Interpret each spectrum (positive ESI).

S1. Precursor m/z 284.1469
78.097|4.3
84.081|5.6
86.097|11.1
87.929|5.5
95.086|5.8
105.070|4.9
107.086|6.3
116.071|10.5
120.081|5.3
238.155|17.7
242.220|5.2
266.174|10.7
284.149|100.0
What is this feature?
By mass alone: 120.081 C8H10N+, 116.071 C5H10NO2+, 107.086 C8H11+, 105.070 C8H9+, 95.086 C7H11+, 86.097 C5H12N+, 84.081 C5H10N+. Commonly read as 120.081 (phenylalanine immonium), 86.097 (leucine or isoleucine immonium), 84.081 (lysine or pipecolate immonium), though other structures fit. RT = 2.7 min

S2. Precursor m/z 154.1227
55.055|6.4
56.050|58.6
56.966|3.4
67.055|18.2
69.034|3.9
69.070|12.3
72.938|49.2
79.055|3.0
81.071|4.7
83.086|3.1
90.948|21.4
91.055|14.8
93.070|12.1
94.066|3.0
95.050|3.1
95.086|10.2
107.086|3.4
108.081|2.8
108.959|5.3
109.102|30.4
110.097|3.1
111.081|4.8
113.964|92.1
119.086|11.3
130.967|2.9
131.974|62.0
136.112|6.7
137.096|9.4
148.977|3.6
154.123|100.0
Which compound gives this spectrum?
The ion is C9H16NO+. RT = 2.6 min

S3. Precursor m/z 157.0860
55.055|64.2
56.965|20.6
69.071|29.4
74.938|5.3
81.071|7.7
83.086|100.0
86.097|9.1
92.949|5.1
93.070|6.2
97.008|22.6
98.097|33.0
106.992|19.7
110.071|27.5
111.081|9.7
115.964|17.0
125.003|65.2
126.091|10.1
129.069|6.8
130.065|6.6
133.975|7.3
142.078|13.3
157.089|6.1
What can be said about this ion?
The ion is C8H13O3+. RT = 2.7 min

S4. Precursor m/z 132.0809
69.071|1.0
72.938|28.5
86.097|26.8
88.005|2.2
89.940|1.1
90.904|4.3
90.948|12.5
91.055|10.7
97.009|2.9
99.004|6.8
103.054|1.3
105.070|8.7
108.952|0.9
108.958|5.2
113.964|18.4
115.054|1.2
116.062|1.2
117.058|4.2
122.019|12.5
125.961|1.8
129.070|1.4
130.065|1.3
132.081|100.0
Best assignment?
Ion formula probably C9H10N+. RT = 2.7 min

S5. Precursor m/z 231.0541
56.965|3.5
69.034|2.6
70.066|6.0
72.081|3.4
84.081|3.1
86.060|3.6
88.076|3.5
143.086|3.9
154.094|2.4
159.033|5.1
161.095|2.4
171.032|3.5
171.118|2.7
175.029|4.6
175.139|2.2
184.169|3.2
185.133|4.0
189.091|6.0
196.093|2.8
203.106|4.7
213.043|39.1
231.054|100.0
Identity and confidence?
Reads as metal adduct ion. This scan alone may not settle the call. RT = 2.7 min

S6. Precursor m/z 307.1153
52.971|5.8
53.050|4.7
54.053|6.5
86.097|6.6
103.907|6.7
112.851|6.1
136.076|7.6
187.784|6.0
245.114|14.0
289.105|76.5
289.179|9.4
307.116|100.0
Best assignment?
The ion is C14H20NaO6+. This scan alone may not settle the call. RT = 2.7 min.
Peak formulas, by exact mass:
289.105 C14H18NaO5+ (loss of H2O)
307.116 precursor

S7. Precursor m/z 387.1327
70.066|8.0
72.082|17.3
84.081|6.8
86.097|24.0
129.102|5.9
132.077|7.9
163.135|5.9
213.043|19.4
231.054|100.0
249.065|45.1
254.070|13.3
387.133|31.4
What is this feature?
By mass alone: 86.097 C5H12N+, 84.081 C5H10N+. Commonly read as 86.097 (leucine or isoleucine immonium), though other structures fit. RT = 2.7 min

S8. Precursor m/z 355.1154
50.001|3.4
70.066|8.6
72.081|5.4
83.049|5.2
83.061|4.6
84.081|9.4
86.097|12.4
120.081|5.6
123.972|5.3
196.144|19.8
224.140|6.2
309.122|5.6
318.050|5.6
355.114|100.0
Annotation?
By mass alone: 120.081 C8H10N+, 86.097 C5H12N+, 83.049 C5H7O+, 72.081 C4H10N+. Commonly read as 120.081 (phenylalanine immonium), 86.097 (leucine or isoleucine immonium), though other structures fit. RT = 2.7 min

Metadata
Source: Rattus norvegicus
Acquired on: Q Exactive
Study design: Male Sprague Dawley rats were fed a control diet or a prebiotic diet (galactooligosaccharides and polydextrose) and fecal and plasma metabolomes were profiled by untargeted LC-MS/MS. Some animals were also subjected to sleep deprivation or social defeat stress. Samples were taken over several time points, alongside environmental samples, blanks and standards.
This injection: time: time point 2; material: feces; method: C18 reverse phase, positive mode, Q Exactive; strain: Sprague Dawley; extract: methanol-water methanol-water (1:1); latitude and longitude as deposited: 42.06 N, 87.67 W; treatment: control diet
Dataset: ONR Primary - Stool and Plasma
Keywords: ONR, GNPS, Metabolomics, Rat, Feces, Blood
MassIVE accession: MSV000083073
